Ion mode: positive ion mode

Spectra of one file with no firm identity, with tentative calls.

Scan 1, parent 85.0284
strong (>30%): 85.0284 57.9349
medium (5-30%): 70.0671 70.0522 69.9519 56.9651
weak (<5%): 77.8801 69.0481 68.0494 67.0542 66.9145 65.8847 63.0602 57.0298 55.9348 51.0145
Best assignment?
Tentative composition C4H5O2+. This spectrum alone may not be enough to confirm it.

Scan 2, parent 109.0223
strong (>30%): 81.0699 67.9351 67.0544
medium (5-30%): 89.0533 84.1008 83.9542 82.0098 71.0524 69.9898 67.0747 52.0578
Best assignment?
Not annotated.

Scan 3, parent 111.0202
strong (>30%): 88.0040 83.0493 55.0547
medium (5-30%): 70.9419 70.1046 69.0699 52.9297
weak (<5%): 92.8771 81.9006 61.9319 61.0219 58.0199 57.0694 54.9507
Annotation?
Not annotated.

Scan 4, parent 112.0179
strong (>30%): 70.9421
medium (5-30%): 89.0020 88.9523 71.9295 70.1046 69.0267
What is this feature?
Reads as inorganic or metal-containing ion.

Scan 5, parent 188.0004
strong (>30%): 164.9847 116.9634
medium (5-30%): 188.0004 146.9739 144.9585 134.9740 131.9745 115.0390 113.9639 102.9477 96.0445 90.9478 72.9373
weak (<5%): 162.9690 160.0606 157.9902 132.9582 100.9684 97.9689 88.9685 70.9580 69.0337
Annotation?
Reads as inorganic or metal-containing ion.

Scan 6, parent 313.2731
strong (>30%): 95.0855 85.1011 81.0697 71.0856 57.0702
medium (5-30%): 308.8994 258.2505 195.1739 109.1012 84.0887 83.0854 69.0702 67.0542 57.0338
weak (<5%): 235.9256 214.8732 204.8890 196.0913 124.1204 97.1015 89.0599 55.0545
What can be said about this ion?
Probably MG 16:0, C19H38O4, as [M+H-H2O]+.
Annotated peaks: 195.1739 C13H23O+; 109.1012 C8H13+; 97.1015 C7H13+; 95.0855 C7H11+; 85.1011 C6H13+; 83.0854 C6H11+; 81.0697 C6H9+; 71.0856 C5H11+; 69.0702 C5H9+; 67.0542 C5H7+; 57.0702 C4H9+; 57.0338 C3H5O+

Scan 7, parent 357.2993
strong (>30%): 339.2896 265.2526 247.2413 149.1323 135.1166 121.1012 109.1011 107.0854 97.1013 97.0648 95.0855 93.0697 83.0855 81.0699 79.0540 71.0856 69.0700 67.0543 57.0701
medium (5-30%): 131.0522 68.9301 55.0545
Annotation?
Tentatively the lipid MG 18:1 (C21H40O4, [M+H]+).
Annotated peaks: 339.2896 C21H39O3+; 265.2526 C18H33O+; 247.2413 C18H31+; 149.1323 C11H17+; 135.1166 C10H15+; 121.1012 C9H13+; 109.1011 C8H13+; 107.0854 C8H11+; 97.1013 C7H13+; 97.0648 C6H9O+; 95.0855 C7H11+; 93.0697 C7H9+; 83.0855 C6H11+; 81.0699 C6H9+; 79.0540 C6H7+; 71.0856 C5H11+; 69.0700 C5H9+; 67.0543 C5H7+; 57.0701 C4H9+; 55.0545 C4H7+

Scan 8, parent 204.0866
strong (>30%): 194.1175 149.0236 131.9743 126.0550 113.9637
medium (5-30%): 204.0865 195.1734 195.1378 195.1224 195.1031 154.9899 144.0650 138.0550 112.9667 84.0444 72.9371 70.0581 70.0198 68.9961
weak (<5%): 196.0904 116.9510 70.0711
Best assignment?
Tentative composition C8H14NO5+. This spectrum alone may not be enough to confirm it. Some main peaks are unassigned, so the spectrum may be mixed.

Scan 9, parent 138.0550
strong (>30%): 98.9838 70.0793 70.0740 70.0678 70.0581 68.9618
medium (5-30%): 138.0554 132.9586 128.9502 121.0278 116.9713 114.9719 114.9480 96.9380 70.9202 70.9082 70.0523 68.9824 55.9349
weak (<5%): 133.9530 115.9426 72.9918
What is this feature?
Tentative composition C7H8NO2+. This spectrum alone may not be enough to confirm it. Some main peaks are unassigned, so the spectrum may be mixed.

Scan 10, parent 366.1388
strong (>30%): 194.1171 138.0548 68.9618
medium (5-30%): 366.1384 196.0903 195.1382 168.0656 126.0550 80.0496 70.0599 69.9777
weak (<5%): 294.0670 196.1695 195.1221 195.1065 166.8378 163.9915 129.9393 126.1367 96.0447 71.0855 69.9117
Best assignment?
Likely formula C14H23NO10 ([M+H]+, ion C14H24NO10+). Likely class: Organooxygen compounds.
Annotated peaks: 366.1384 C14H24NO10+ precursor; 195.1382 C12H19O2+; 194.1171 C11H16NO2+; 168.0656 C8H10NO3+; 138.0548 C7H8NO2+; 126.0550 C6H8NO2+; 80.0496 C5H6N+
Structure candidates, most likely first: Glycan Lacto-N-biose, CC(=O)NC1C(O)OC(CO)C(O)C1OC1OC(CO)C(O)C(O)C1O as [M+H-H2O]+: 0.13; Gal.beta.1-4GlcNAc, CC(=O)NC1C(O)OC(CO)C(OC2OC(CO)C(O)C(O)C2O)C1O as [M+H-H2O]+: 0.11; CC(=O)NC1C(OC2C(CO)OC(C=O)C2O)OC(CO)C(O)C1O as [M+H]+: 0.07; CC(=O)NC1C(OC2C3COC(O3)C(O)C2O)OC(CO)C(O)C1O as [M+H]+: 0.04; beta-Galf-(1->4)-GlcpNAc, CC(=O)NC1C(O)OC(CO)C(OC2OC(C(O)CO)C(O)C2O)C1O as [M+H-H2O]+: 0.03; something else: 0.62

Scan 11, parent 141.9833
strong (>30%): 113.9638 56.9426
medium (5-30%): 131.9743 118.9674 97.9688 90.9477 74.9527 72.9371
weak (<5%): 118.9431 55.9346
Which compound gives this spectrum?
Reads as inorganic or metal-containing ion.

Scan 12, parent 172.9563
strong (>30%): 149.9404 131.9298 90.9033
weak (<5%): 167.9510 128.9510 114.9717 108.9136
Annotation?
Reads as inorganic or metal-containing ion.

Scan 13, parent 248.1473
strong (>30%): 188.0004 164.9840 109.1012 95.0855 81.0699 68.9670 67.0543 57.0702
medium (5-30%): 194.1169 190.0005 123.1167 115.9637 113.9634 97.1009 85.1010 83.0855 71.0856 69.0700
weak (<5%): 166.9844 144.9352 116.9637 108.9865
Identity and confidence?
By mass alone: 123.1167 C9H15+, 109.1012 C8H13+, 97.1009 C7H13+, 95.0855 C7H11+, 85.1010 C6H13+, 83.0855 C6H11+, 81.0699 C6H9+, 71.0856 C5H11+, 69.0700 C5H9+, 67.0543 C5H7+, 57.0702 C4H9+.

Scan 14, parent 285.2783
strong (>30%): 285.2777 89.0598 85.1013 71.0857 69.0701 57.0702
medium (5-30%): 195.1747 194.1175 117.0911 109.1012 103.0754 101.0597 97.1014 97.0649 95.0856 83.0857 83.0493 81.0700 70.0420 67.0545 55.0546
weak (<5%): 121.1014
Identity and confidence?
[M+H]+ of C18H36O2; a weak lead is stearic acid, CCCCCCCCCCCCCCCCCC(=O)O or something close to it. Likely class: Fatty Acyls.
Annotated peaks: 285.2777 C18H37O2+ precursor; 121.1014 C9H13+; 117.0911 C6H13O2+; 109.1012 C8H13+; 103.0754 C5H11O2+; 101.0597 C5H9O2+; 97.1014 C7H13+; 97.0649 C6H9O+; 95.0856 C7H11+; 85.1013 C6H13+; 83.0857 C6H11+; 83.0493 C5H7O+; 81.0700 C6H9+; 71.0857 C5H11+; 69.0701 C5H9+; 67.0545 C5H7+; 57.0702 C4H9+; 55.0546 C4H7+
Structure candidates for C18H36O2 [M+H]+, most likely first: stearic acid, CCCCCCCCCCCCCCCCCC(=O)O: 0.51; ethyl hexadecanoate, CCCCCCCCCCCCCCCC(=O)OCC: 0.06; something else: 0.43

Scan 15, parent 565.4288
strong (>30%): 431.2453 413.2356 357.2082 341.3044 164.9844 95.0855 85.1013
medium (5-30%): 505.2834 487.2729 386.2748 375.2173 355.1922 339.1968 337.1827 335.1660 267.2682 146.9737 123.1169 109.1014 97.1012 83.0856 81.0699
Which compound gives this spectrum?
By mass alone: 123.1169 C9H15+, 109.1014 C8H13+, 97.1012 C7H13+, 95.0855 C7H11+, 85.1013 C6H13+, 83.0856 C6H11+, 81.0699 C6H9+.

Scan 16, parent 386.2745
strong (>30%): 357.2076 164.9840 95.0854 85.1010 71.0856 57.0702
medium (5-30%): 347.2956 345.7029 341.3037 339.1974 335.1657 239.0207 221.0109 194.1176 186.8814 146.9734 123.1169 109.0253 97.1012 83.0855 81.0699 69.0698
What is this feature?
By mass alone: 123.1169 C9H15+, 97.1012 C7H13+, 95.0854 C7H11+, 85.1010 C6H13+, 83.0855 C6H11+, 81.0699 C6H9+, 71.0856 C5H11+, 69.0698 C5H9+, 57.0702 C4H9+.

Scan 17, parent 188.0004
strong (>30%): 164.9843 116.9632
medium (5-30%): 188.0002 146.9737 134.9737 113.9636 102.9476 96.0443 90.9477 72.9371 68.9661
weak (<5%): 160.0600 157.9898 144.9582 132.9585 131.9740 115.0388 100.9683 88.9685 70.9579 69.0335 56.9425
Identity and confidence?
Reads as inorganic or metal-containing ion.

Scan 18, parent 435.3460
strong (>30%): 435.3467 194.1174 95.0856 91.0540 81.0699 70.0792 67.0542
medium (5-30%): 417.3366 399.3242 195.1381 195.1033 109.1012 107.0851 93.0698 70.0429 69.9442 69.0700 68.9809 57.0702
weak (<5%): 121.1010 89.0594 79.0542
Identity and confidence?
Tentative composition C27H47O4+.
Annotated peaks: 435.3467 C27H47O4+ precursor; 417.3366 C27H45O3+; 399.3242 C27H43O2+; 195.1381 C12H19O2+; 121.1010 C9H13+; 109.1012 C8H13+; 107.0851 C8H11+; 95.0856 C7H11+; 93.0698 C7H9+; 91.0540 C7H7+; 81.0699 C6H9+; 79.0542 C6H7+; 69.0700 C5H9+; 67.0542 C5H7+; 57.0702 C4H9+

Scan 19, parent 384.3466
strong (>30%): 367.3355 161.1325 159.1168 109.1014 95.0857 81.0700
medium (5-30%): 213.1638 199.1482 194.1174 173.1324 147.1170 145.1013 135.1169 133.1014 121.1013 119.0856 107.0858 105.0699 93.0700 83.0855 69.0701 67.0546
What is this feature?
By mass alone: 173.1324 C13H17+, 161.1325 C12H17+, 159.1168 C12H15+, 147.1170 C11H15+, 145.1013 C11H13+, 135.1169 C10H15+, 133.1014 C10H13+, 121.1013 C9H13+, 119.0856 C9H11+, 109.1014 C8H13+, 107.0858 C8H11+, 105.0699 C8H9+, 95.0857 C7H11+, 93.0700 C7H9+, 83.0855 C6H11+, 81.0700 C6H9+, 69.0701 C5H9+, 67.0546 C5H7+.

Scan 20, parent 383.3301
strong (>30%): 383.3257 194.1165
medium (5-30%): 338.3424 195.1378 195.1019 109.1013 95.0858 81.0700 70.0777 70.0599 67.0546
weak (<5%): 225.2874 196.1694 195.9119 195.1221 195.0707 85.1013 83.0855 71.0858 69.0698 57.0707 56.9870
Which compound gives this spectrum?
Tentative composition C27H43O+. This spectrum alone may not be enough to confirm it. Some main peaks are unassigned, so the spectrum may be mixed.

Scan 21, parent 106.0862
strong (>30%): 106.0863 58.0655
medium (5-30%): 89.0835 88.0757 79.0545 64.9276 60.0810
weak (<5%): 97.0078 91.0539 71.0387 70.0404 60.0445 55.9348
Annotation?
Likely formula C4H11NO2 ([M+H]+, ion C4H12NO2+).
Annotated peaks: 106.0863 C4H12NO2+ precursor; 88.0757 C4H10NO+; 60.0810 C3H10N+; 58.0655 C3H8N+
Structure candidates for C4H11NO2 [M+H]+, most likely first: 2-hydroxy-N,N-dimethylethanamine oxide, C[N+](C)([O-])CCO: 0.49; something else: 0.51

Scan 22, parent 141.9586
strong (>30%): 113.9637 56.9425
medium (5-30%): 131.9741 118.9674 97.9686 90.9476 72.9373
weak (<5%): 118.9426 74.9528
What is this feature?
Reads as inorganic or metal-containing ion.
